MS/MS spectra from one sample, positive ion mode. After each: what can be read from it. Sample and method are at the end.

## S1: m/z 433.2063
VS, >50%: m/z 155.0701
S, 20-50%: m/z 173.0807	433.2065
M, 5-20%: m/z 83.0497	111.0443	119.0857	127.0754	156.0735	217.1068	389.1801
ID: Tentatively 1,4,7,14,17,20-hexaoxacyclohexacosane-8,13,21,26-tetrone, O=C1CCCCC(=O)OCCOCCOC(=O)CCCCC(=O)OCCOCCO1 (C20H32O10, [M+H]+). Likely class: Carboxylic acids and derivatives. It comes off at 5.4 min.
Peaks: 433.2065 C20H33O10+ (precursor); 389.1801 C18H29O9+ (C2H4O lost); 217.1068 C10H17O5+; 173.0807 C8H13O4+; 127.0754 C7H11O2+; 119.0857 C9H11+; 111.0443 C6H7O2+; 83.0497 C5H7O+
Structure candidates for C20H32O10 [M+H]+, most likely first: 1,4,7,14,17,20-hexaoxacyclohexacosane-8,13,21,26-tetrone, O=C1CCCCC(=O)OCCOCCOC(=O)CCCCC(=O)OCCOCCO1 (0.67); something else (0.33)

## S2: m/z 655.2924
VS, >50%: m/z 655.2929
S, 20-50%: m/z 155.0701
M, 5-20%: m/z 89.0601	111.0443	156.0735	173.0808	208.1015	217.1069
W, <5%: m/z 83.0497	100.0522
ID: C30H48NaO14+; most likely C30H48O14 as [M+Na]+. No structure assigned. Another ion of the same compound would help confirm this. It comes off at 5.4 min.
Peaks: 655.2929 C30H48NaO14+ (precursor); 173.0808 C8H13O4+; 111.0443 C6H7O2+; 89.0601 C4H9O2+; 83.0497 C5H7O+

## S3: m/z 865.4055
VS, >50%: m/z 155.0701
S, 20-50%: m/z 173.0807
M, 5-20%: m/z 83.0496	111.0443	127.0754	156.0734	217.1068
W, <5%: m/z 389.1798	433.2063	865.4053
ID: Tentative composition C40H65O20+. It comes off at 5.5 min.
Peaks: 865.4053 C40H65O20+ (precursor); 217.1068 C10H17O5+; 173.0807 C8H13O4+; 127.0754 C7H11O2+; 111.0443 C6H7O2+; 83.0496 C5H7O+

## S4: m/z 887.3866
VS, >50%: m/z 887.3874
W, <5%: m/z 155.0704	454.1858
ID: Tentative composition C40H64NaO20+. This scan alone may not settle the call. It comes off at 5.5 min.

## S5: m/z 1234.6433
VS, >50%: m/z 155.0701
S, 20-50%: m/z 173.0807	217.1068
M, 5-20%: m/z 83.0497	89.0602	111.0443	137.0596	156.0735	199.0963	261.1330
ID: Tentative composition C56H100NO28+. Another ion of the same compound would help confirm this. It comes off at 5.5 min.
Peaks: 261.1330 C12H21O6+; 217.1068 C10H17O5+; 199.0963 C10H15O4+; 173.0807 C8H13O4+; 137.0596 C8H9O2+; 111.0443 C6H7O2+; 89.0602 C4H9O2+; 83.0497 C5H7O+

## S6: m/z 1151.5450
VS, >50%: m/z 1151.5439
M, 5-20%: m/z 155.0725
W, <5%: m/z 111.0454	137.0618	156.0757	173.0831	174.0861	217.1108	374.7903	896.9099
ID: Tentative composition C52H88NaO26+. Another ion of the same compound would help confirm this. It comes off at 5.5 min.

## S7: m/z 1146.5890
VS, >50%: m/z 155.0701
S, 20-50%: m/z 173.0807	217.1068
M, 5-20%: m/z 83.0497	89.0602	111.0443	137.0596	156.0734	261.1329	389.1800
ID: C52H92NO26+; most likely C26H44O13 as [2M+NH4]+. No structure assigned. Likely class: Carboxylic acids and derivatives. Another ion of the same compound would help confirm this. It comes off at 5.5 min.
Peaks: 389.1800 C18H29O9+; 261.1329 C12H21O6+; 217.1068 C10H17O5+; 173.0807 C8H13O4+; 137.0596 C8H9O2+; 111.0443 C6H7O2+; 89.0602 C4H9O2+; 83.0497 C5H7O+

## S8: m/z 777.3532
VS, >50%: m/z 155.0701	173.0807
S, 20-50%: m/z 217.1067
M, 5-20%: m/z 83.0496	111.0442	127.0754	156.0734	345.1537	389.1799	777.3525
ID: C36H57O18+; most likely C18H28O9 as [2M+H]+. No structure assigned. Another ion of the same compound would help confirm this. It comes off at 5.5 min.
Peaks: 777.3525 C36H57O18+ (precursor); 389.1799 C18H29O9+; 345.1537 C16H25O8+; 217.1067 C10H17O5+; 173.0807 C8H13O4+; 127.0754 C7H11O2+; 111.0442 C6H7O2+; 83.0496 C5H7O+

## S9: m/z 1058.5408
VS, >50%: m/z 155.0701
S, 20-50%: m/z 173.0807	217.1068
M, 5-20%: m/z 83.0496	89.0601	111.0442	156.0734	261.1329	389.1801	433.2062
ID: Tentative composition C48H84NO24+. It comes off at 5.5 min.
Peaks: 389.1801 C18H29O9+; 261.1329 C12H21O6+; 217.1068 C10H17O5+; 173.0807 C8H13O4+; 111.0442 C6H7O2+; 89.0601 C4H9O2+; 83.0496 C5H7O+

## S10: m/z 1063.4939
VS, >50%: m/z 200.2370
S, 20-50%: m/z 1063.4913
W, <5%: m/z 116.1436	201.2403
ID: Tentative composition C48H80NaO24+. Another ion of the same compound would help confirm this. Much of the strong signal is not assigned to this ion. It comes off at 5.5 min.

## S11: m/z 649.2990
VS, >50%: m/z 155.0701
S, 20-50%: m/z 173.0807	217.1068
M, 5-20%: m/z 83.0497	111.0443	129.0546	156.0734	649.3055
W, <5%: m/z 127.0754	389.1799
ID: Tentative composition C30H49O15+. It comes off at 5.5 min.
Peaks: 649.3055 C30H49O15+ (precursor); 217.1068 C10H17O5+; 173.0807 C8H13O4+; 129.0546 C6H9O3+; 127.0754 C7H11O2+; 111.0443 C6H7O2+; 83.0497 C5H7O+
Structure candidates for C30H48O15 [M+H]+, most likely first: O=C1CCCCC(=O)OCCOCCOC(=O)CCCCC(=O)OCCOCCOC(=O)CCCCC(=O)OCCOCCO1 (in silico) (0.22); something else (0.78)

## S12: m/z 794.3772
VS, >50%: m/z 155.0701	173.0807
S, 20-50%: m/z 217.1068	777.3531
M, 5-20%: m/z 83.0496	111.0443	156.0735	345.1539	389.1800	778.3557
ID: Tentative composition C36H60NO18+. It comes off at 5.5 min.
Peaks: 778.3557 C35H56NO18+ (CH4 lost); 777.3531 C36H57O18+ (NH3 lost); 389.1800 C18H29O9+; 345.1539 C16H25O8+; 217.1068 C10H17O5+; 173.0807 C8H13O4+; 111.0443 C6H7O2+; 83.0496 C5H7O+

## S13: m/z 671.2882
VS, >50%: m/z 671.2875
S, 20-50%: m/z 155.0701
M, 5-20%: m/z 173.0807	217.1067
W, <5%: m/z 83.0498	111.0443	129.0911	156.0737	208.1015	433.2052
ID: C30H48NaO15+; most likely C30H48O15 as [M+Na]+. No structure assigned. Likely class: Carboxylic acids and derivatives. Another ion of the same compound would help confirm this. It comes off at 5.5 min.
Peaks: 671.2875 C30H48NaO15+ (precursor); 173.0807 C8H13O4+; 129.0911 C7H13O2+; 111.0443 C6H7O2+; 83.0498 C5H7O+

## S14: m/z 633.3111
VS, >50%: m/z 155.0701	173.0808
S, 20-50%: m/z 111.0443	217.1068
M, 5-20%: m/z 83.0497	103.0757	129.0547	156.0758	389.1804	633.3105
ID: Tentative composition C30H49O14+. It comes off at 5.5 min.
Peaks: 633.3105 C30H49O14+ (precursor); 389.1804 C18H29O9+; 217.1068 C10H17O5+; 173.0808 C8H13O4+; 129.0547 C6H9O3+; 111.0443 C6H7O2+; 103.0757 C5H11O2+; 83.0497 C5H7O+

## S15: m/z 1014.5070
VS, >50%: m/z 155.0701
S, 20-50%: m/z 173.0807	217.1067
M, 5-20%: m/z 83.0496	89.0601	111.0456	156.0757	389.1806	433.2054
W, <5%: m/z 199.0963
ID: Low-mass fragments fit 111.0456 C6H7O2+, 89.0601 C4H9O2+. No formula scored well. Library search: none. It comes off at 5.5 min.

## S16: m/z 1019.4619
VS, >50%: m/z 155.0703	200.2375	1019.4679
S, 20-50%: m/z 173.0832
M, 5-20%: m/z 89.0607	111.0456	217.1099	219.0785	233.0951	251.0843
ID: Low-mass fragments fit 111.0456 C6H7O2+, 89.0607 C4H9O2+. No formula scored well. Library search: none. It comes off at 5.6 min.

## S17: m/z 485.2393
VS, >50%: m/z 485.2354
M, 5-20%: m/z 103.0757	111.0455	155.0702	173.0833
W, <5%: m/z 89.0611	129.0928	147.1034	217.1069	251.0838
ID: Low-mass fragments fit 129.0928 C7H13O2+, 111.0455 C6H7O2+, 89.0611 C4H9O2+. Commonly read as 89.0611 (polyethylene glycol unit), though other structures fit. No formula scored well. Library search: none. It comes off at 5.6 min.

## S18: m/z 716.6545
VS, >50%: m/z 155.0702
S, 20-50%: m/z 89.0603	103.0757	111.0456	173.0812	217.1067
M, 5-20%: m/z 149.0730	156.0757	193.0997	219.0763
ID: Tentative composition C46H86NO4+. The call may need more than this one scan. It comes off at 5.6 min.
Peaks: 173.0812 C8H13O4+; 111.0456 C6H7O2+; 103.0757 C5H11O2+
Structure candidates for C46H82O4 [M+NH4]+, most likely first: CCCCCCCCCCCCCCCC(=O)OC(CO)COC1CCC2(C)C(=CCC3C2CCC2(C)C(C(C)CCCC(C)C)CCC32)C1 (0.20); something else (0.80)

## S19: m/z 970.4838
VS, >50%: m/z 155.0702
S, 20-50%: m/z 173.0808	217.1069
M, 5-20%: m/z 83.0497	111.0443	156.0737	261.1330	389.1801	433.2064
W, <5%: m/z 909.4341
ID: Tentative composition C44H76NO22+. It comes off at 5.6 min.
Peaks: 909.4341 C42H69O21+ (C2H7NO lost); 389.1801 C18H29O9+; 261.1330 C12H21O6+; 217.1069 C10H17O5+; 173.0808 C8H13O4+; 111.0443 C6H7O2+; 83.0497 C5H7O+

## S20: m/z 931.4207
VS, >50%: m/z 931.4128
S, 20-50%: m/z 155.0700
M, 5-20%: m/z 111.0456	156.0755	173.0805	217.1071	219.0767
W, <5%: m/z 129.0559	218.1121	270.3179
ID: Low-mass fragments fit 111.0456 C6H7O2+. No formula scored well. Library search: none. It comes off at 5.6 min.

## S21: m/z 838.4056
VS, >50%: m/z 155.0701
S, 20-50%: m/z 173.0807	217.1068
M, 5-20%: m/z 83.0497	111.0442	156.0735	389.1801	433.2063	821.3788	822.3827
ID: C38H64NO19+; most likely C38H60O19 as [M+NH4]+. No structure assigned. It comes off at 5.7 min.
Peaks: 822.3827 C37H60NO19+ (CH4 lost); 821.3788 C38H61O19+ (NH3 lost); 389.1801 C18H29O9+; 217.1068 C10H17O5+; 173.0807 C8H13O4+; 111.0442 C6H7O2+; 83.0497 C5H7O+

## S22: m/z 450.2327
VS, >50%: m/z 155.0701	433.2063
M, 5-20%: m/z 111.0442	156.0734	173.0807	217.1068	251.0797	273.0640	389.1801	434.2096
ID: [M+NH4]+ of C20H32O10, probably 1,4,7,14,17,20-hexaoxacyclohexacosane-8,13,21,26-tetrone, O=C1CCCCC(=O)OCCOCCOC(=O)CCCCC(=O)OCCOCCO1. Likely class: Carboxylic acids and derivatives. It comes off at 5.7 min.
Peaks: 433.2063 C20H33O10+ (NH3 lost); 389.1801 C18H29O9+ (C2H7NO lost); 217.1068 C10H17O5+; 173.0807 C8H13O4+; 111.0442 C6H7O2+
Structure candidates for C20H32O10 [M+NH4]+, most likely first: 1,4,7,14,17,20-hexaoxacyclohexacosane-8,13,21,26-tetrone, O=C1CCCCC(=O)OCCOCCOC(=O)CCCCC(=O)OCCOCCO1 (0.73); something else (0.27)

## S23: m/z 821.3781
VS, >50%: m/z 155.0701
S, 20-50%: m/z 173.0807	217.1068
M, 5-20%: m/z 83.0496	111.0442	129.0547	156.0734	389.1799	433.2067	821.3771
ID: Tentative composition C38H61O19+. It comes off at 5.7 min.
Peaks: 821.3771 C38H61O19+ (precursor); 433.2067 C20H33O10+; 389.1799 C18H29O9+; 217.1068 C10H17O5+; 173.0807 C8H13O4+; 129.0547 C6H9O3+; 111.0442 C6H7O2+; 83.0496 C5H7O+
Structure candidates for C38H60O19 [M+H]+, most likely first: O=C1CCCCC(=O)OCCOCCOC(=O)CCCCC(=O)OCCOC(=O)CCCCC(=O)OCCOCCOC(=O)CCCCC(=O)OCCOCCO1 (in silico) (0.18); something else (0.82)

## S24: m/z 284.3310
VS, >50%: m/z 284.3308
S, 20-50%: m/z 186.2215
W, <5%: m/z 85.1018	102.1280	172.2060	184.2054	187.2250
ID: Tentative composition C19H42N+. It comes off at 5.7 min.
Peaks: 284.3308 C19H42N+ (precursor); 186.2215 C12H28N+ (C7H14 lost); 172.2060 C11H26N+; 102.1280 C6H16N+

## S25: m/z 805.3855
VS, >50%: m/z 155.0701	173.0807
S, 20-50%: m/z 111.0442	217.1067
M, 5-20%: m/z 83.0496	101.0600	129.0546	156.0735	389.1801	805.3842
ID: C38H61O18+; most likely C38H60O18 as [M+H]+. No structure assigned. It comes off at 5.9 min.
Peaks: 805.3842 C38H61O18+ (precursor); 389.1801 C18H29O9+; 217.1067 C10H17O5+; 173.0807 C8H13O4+; 129.0546 C6H9O3+; 111.0442 C6H7O2+; 101.0600 C5H9O2+; 83.0496 C5H7O+

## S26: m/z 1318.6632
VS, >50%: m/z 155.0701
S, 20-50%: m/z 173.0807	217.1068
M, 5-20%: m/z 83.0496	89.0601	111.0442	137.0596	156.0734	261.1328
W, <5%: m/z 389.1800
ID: Tentative composition C60H104NO30+. Another ion of the same compound would help confirm this. It comes off at 5.9 min.
Peaks: 389.1800 C18H29O9+; 261.1328 C12H21O6+; 217.1068 C10H17O5+; 173.0807 C8H13O4+; 137.0596 C8H9O2+; 111.0442 C6H7O2+; 89.0601 C4H9O2+; 83.0496 C5H7O+

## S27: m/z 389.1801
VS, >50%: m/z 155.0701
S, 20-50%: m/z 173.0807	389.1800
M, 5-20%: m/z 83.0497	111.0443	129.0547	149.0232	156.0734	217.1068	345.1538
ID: Tentatively 1,4,7,14,17-pentaoxacyclotricosane-8,13,18,23-tetrone, O=C1CCCCC(=O)OCCOC(=O)CCCCC(=O)OCCOCCO1 (C18H28O9, [M+H]+). It comes off at 5.9 min.
Peaks: 389.1800 C18H29O9+ (precursor); 345.1538 C16H25O8+ (C2H4O lost); 217.1068 C10H17O5+; 173.0807 C8H13O4+; 149.0232 C8H5O3+; 129.0547 C6H9O3+; 111.0443 C6H7O2+; 83.0497 C5H7O+
Structure candidates for C18H28O9 [M+H]+, most likely first: 1,4,7,14,17-pentaoxacyclotricosane-8,13,18,23-tetrone, O=C1CCCCC(=O)OCCOC(=O)CCCCC(=O)OCCOCCO1 (0.65); something else (0.35)

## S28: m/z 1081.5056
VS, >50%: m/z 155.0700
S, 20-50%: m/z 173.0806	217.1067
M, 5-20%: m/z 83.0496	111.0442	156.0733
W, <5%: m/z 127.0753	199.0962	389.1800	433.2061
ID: Tentative composition C50H81O25+. It comes off at 5.9 min.
Peaks: 217.1067 C10H17O5+; 173.0806 C8H13O4+; 127.0753 C7H11O2+; 111.0442 C6H7O2+; 83.0496 C5H7O+

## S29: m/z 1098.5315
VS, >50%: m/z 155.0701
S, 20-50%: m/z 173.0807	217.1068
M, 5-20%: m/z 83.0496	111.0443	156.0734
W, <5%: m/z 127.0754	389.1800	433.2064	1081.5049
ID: C50H84NO25+; most likely C50H80O25 as [M+NH4]+. No structure assigned. It comes off at 5.9 min.
Peaks: 389.1800 C18H29O9+; 217.1068 C10H17O5+; 173.0807 C8H13O4+; 127.0754 C7H11O2+; 111.0443 C6H7O2+; 83.0496 C5H7O+

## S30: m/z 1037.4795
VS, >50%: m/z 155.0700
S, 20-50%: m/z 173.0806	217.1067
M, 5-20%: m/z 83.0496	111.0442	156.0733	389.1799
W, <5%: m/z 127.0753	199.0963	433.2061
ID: Tentative composition C48H77O24+. It comes off at 5.9 min.
Peaks: 389.1799 C18H29O9+; 217.1067 C10H17O5+; 173.0806 C8H13O4+; 127.0753 C7H11O2+; 111.0442 C6H7O2+; 83.0496 C5H7O+

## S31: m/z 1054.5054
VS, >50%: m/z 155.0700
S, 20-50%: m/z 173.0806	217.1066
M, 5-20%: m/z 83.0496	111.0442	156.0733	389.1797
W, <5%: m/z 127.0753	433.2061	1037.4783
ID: Tentative composition C48H80NO24+. It comes off at 5.9 min.
Peaks: 217.1066 C10H17O5+; 173.0806 C8H13O4+; 127.0753 C7H11O2+; 111.0442 C6H7O2+; 83.0496 C5H7O+

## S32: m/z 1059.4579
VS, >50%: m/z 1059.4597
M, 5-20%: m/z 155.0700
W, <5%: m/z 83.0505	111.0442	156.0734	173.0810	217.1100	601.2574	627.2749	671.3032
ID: C48H76NaO24+; most likely C48H76O24 as [M+Na]+. No structure assigned. Another ion of the same compound would help confirm this. It comes off at 5.9 min.
Peaks: 1059.4597 C48H76NaO24+ (precursor); 173.0810 C8H13O4+; 111.0442 C6H7O2+; 83.0505 C5H7O+

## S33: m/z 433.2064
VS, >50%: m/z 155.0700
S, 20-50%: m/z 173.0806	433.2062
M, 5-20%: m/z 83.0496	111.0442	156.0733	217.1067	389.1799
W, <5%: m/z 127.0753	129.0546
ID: Tentatively 1,4,7,14,17,20-hexaoxacyclohexacosane-8,13,21,26-tetrone, O=C1CCCCC(=O)OCCOCCOC(=O)CCCCC(=O)OCCOCCO1 (C20H32O10, [M+H]+). Likely class: Carboxylic acids and derivatives. It comes off at 6.0 min.
Peaks: 433.2062 C20H33O10+ (precursor); 389.1799 C18H29O9+ (C2H4O lost); 217.1067 C10H17O5+; 173.0806 C8H13O4+; 127.0753 C7H11O2+; 111.0442 C6H7O2+; 83.0496 C5H7O+
Structure candidates for C20H32O10 [M+H]+, most likely first: 1,4,7,14,17,20-hexaoxacyclohexacosane-8,13,21,26-tetrone, O=C1CCCCC(=O)OCCOCCOC(=O)CCCCC(=O)OCCOCCO1 (0.67); something else (0.33)

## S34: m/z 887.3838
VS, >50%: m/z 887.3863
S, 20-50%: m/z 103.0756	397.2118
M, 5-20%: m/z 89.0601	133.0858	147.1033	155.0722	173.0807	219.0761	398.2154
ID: C40H64NaO20+; most likely C40H64O20 as [M+Na]+. No structure assigned. Another ion of the same compound would help confirm this. It comes off at 6.0 min.
Peaks: 887.3863 C40H64NaO20+ (precursor); 173.0807 C8H13O4+; 147.1033 C7H15O3+; 103.0756 C5H11O2+; 89.0601 C4H9O2+

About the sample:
Sample origin: Homo sapiens
Acquired on: Q Exactive
Preparation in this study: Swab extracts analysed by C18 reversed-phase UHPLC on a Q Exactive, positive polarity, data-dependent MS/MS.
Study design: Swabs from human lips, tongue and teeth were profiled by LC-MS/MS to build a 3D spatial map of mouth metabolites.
Material: mouth swab
Method: C18 RP-UHPLC, Q Exactive, positive mode
Dataset: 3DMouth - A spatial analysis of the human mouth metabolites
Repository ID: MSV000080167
